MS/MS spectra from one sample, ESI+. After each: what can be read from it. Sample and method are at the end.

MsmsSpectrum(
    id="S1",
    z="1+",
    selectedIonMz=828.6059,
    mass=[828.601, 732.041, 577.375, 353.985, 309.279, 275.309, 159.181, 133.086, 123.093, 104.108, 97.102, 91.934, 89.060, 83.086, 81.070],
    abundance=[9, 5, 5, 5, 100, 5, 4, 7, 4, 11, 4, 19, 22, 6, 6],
    ann=["C42H86NO14+ precursor", "", "", "", "C20H37O2+", "", "", "C6H13O3+", "", "", "C7H13+", "", "C4H9O2+", "C6H11+", "C6H9+"]
)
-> [M+NH4]+ of C42H82O14; a weak lead is CCCCCCCCC=CCCCCCCCC(=O)OCCOCCOCCOCCOCCOCCOCCOCCOCCOCCOCCOCCO or something close to it. This scan alone may not settle the call. Observed at 5.0 min.
Candidates for C42H82O14 [M+NH4]+, with the chance of each: CCCCCCCCC=CCCCCCCCC(=O)OCCOCCOCCOCCOCCOCCOCCOCCOCCOCCOCCOCCO (61%) | none of these (39%)

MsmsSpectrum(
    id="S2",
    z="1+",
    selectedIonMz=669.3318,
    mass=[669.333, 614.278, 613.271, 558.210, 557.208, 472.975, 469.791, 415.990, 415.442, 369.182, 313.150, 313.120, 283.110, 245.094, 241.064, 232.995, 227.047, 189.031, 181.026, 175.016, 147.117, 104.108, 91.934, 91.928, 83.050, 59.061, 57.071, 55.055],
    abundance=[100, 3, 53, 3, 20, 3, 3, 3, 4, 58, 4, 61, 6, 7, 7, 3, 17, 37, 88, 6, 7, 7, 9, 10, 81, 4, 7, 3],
    ann=["C34H55O9P2+ precursor", "", "C30H47O9P2+ (loss of C4H8)", "", "C26H39O9P2+", "", "", "", "", "C19H30O5P+", "", "C15H22O5P+", "C14H20O4P+", "C11H18O4P+", "C11H14O4P+", "", "C10H12O4P+", "C7H10O4P+", "C5H10O5P+", "C6H8O4P+", "C11H15+", "", "", "", "C5H7O+", "", "C4H9+", ""]
)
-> Likely formula C34H54O9P2 ([M+H]+, ion C34H55O9P2+). Observed at 5.0 min.
Candidates for C34H54O9P2 [M+H]+, with the chance of each: COP(=O)(OCC1(CO)COP(=O)(Oc2ccc(C(C)(C)C)cc2C(C)(C)C)OC1)Oc1ccc(C(C)(C)C)cc1C(C)(C)C (in silico) (19%) | none of these (81%)

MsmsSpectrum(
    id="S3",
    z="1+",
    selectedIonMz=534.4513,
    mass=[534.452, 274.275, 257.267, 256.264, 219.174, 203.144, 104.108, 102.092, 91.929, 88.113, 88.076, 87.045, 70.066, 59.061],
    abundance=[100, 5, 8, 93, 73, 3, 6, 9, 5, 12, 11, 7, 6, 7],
    ann=["C33H60NO4+ precursor", "C16H36NO2+", "", "C16H34NO+", "C15H23O+", "", "C5H14NO+", "C5H12NO+", "", "C5H14N+", "C4H10NO+", "C4H7O2+", "C4H8N+", ""]
)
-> Ion formula probably C33H60NO4+. Observed at 5.0 min.
Candidates for C33H59NO4 [M+H]+, with the chance of each: CCCCCCCCCCCCN(CCO)CCOC(=O)CCc1cc(C(C)(C)C)c(O)c(C(C)(C)C)c1 (in silico) (13%) | none of these (87%)

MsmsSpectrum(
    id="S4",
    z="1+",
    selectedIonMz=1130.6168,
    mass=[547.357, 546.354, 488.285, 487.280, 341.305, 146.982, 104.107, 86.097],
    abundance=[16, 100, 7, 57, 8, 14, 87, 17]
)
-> Low-mass fragments fit 104.107 C5H14NO+, 86.097 C5H12N+. No confident formula. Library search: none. Observed at 5.0 min.

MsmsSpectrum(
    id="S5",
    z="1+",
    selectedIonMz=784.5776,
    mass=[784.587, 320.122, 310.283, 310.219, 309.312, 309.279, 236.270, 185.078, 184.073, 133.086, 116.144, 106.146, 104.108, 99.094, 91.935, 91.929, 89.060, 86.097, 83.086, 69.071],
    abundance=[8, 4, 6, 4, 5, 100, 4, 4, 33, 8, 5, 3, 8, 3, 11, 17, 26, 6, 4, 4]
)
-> Low-mass fragments fit 104.108 C5H14NO+, 89.060 C4H9O2+, 86.097 C5H12N+. No confident formula. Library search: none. Observed at 5.1 min.

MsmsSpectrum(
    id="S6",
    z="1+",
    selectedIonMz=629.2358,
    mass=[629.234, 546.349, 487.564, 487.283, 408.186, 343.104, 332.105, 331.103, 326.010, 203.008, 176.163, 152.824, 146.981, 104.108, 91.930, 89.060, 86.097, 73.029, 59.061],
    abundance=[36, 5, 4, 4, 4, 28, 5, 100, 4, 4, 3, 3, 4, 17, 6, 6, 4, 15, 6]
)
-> Low-mass fragments fit 104.108 C5H14NO+, 89.060 C4H9O2+, 73.029 C3H5O2+, 59.061 C2H7N2+. No confident formula. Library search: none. Observed at 5.1 min.

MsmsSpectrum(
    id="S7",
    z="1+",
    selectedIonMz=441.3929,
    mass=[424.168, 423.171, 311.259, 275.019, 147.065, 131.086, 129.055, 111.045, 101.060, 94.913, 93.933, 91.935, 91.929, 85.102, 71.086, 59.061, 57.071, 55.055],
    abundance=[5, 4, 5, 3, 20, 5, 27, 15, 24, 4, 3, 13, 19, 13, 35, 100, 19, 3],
    ann=["", "", "C19H35O3+", "", "C6H11O4+", "C10H11+", "C6H9O3+", "C6H7O2+", "C5H9O2+", "", "", "", "", "C6H13+", "C5H11+", "", "C4H9+", ""]
)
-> Likely formula C27H52O4 ([M+H]+, ion C27H53O4+). Likely class: Fatty Acyls. Observed at 5.1 min.
Candidates for C27H52O4 [M+H]+, with the chance of each: CCCCCCCCCCCCCOC(=O)CCCCC(=O)OCCCCCCCC (in silico) (14%) | none of these (86%)

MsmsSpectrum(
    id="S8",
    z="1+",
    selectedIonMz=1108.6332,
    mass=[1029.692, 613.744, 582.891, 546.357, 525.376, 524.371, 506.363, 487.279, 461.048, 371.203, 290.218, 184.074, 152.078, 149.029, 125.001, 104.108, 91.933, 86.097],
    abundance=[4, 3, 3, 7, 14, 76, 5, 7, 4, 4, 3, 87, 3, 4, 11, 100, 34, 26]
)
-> Low-mass fragments fit 104.108 C5H14NO+, 86.097 C5H12N+. No confident formula. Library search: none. Observed at 5.1 min.

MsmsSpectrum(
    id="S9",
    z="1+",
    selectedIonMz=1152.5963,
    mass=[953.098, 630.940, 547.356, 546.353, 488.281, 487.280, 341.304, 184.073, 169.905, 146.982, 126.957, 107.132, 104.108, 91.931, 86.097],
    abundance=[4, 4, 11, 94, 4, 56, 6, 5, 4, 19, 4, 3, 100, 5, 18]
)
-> Low-mass fragments fit 104.108 C5H14NO+, 86.097 C5H12N+. No confident formula. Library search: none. Observed at 5.1 min.

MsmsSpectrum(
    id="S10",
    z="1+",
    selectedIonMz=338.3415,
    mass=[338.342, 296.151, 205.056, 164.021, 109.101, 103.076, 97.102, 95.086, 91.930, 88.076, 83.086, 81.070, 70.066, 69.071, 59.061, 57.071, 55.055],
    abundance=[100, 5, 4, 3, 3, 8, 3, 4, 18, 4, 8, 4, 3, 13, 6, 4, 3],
    ann=["C22H44NO+ precursor", "", "", "", "C8H13+", "", "C7H13+", "C7H11+", "", "C4H10NO+", "C6H11+", "C6H9+", "C4H8N+", "C5H9+", "", "C4H9+", "C4H7+"]
)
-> Composition C22H44NO+; not identified further. Observed at 5.1 min.

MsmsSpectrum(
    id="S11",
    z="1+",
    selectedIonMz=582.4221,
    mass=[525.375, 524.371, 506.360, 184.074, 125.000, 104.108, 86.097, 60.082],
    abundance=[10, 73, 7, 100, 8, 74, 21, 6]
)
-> Low-mass fragments fit 104.108 C5H14NO+, 86.097 C5H12N+, 60.082 C3H10N+. No confident formula. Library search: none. Observed at 5.1 min.

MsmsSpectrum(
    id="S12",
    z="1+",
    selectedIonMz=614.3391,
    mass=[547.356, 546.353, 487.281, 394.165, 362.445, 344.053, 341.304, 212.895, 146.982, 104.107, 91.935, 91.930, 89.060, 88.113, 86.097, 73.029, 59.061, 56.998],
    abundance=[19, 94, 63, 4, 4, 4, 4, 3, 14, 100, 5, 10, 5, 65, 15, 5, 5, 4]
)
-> Low-mass fragments fit 104.107 C5H14NO+, 89.060 C4H9O2+, 88.113 C5H14N+, 86.097 C5H12N+, 73.029 C3H5O2+, 59.061 C2H7N2+. No confident formula. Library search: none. Observed at 5.2 min.

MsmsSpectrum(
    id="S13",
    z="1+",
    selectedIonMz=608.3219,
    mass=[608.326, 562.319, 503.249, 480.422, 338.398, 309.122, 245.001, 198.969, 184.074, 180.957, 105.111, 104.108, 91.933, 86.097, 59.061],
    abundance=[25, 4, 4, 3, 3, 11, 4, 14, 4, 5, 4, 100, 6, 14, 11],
    ann=["C28H51NO11P+ precursor", "C27H49NO9P+ (loss of CH2O2)", "", "", "", "", "", "", "C5H15NO4P+", "", "", "C5H14NO+", "", "C5H12N+", ""]
)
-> Ion formula probably C28H51NO11P+. Observed at 5.2 min.
Candidates for C28H50NO11P [M+H]+, with the chance of each: 2-(prostaglandin G2)-glycero-3-phosphocholine, CCCCCC(C=CC1C2CC(OO2)C1CC=CCCCC(=O)OC(CO)COP(=O)([O-])OCC[N+](C)(C)C)OO (25%) | CCCCCC(O)C=CC1C(O)CC(O)C1CC=CCC(=O)OC(COC(C)=O)COP(=O)([O-])OCC[N+](C)(C)C (6%) | CCCCCC(O)C=CC1C(O)CC(O)C1CC=CCC(=O)OCC(COP(=O)([O-])OCC[N+](C)(C)C)OC(C)=O (5%) | none of these (64%)

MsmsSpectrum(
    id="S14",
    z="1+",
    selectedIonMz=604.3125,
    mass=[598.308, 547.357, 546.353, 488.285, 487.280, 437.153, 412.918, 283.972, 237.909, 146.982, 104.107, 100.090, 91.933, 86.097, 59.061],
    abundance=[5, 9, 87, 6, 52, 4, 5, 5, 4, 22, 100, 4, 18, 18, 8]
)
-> Low-mass fragments fit 104.107 C5H14NO+, 86.097 C5H12N+, 59.061 C2H7N2+. No confident formula. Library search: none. Observed at 5.2 min.

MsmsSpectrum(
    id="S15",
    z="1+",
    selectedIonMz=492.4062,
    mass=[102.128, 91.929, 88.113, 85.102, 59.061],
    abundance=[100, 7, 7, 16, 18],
    ann=["C6H16N+", "", "C5H14N+", "C6H13+", ""]
)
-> Ion formula probably C30H54NO4+. Observed at 5.2 min.

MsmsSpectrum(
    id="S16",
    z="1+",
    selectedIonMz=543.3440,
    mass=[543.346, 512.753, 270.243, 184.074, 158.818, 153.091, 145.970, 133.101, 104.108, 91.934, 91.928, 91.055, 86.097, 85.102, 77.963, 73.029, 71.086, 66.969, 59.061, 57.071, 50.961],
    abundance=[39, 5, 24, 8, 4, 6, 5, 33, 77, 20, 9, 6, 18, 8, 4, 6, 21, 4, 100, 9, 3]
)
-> Low-mass fragments fit 133.101 C10H13+, 104.108 C5H14NO+, 91.055 C7H7+, 86.097 C5H12N+, 85.102 C6H13+, 73.029 C3H5O2+, 71.086 C5H11+, 59.061 C2H7N2+, 57.071 C4H9+. Candidate ion formulas, none certain: C31H47N2O6+, score 0.11. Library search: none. Observed at 5.2 min.

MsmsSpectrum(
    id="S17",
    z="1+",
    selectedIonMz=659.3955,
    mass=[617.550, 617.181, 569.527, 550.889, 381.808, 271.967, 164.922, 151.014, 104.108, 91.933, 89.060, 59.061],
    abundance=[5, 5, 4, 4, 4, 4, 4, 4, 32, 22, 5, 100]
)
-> Low-mass fragments fit 104.108 C5H14NO+, 89.060 C4H9O2+, 59.061 C2H7N2+. No confident formula. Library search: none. Observed at 5.2 min.

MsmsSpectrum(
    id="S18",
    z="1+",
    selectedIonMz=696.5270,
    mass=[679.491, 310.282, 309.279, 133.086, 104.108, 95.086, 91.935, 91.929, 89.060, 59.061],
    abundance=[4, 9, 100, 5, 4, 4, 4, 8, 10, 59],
    ann=["", "", "C20H37O2+", "C6H13O3+", "", "C7H11+", "", "", "C4H9O2+", ""]
)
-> [M+NH4]+ of C36H70O11; a weak lead is CCCCCCCCC=CCCCCCCCC(=O)OCCOCCOCCOCCOCCOCCOCCOCCOCCO or something close to it. Observed at 5.2 min.
Candidates for C36H70O11 [M+NH4]+, with the chance of each: CCCCCCCCC=CCCCCCCCC(=O)OCCOCCOCCOCCOCCOCCOCCOCCOCCO (56%) | none of these (44%)

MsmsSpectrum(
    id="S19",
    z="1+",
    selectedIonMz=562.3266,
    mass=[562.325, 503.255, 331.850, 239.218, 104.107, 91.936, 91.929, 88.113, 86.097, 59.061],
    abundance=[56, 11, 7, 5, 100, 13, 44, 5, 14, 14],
    ann=["C26H54KNO7P+ precursor", "C23H45KO7P+ (loss of C3H9N)", "", "", "C5H14NO+", "", "", "C5H14N+", "C5H12N+", ""]
)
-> A weak lead: LPC 18:0, C26H54NO7P, [M+K]+. Observed at 5.2 min.

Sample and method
Organism or sample type: Homo sapiens
Instrument: Q-Exactive
Preparation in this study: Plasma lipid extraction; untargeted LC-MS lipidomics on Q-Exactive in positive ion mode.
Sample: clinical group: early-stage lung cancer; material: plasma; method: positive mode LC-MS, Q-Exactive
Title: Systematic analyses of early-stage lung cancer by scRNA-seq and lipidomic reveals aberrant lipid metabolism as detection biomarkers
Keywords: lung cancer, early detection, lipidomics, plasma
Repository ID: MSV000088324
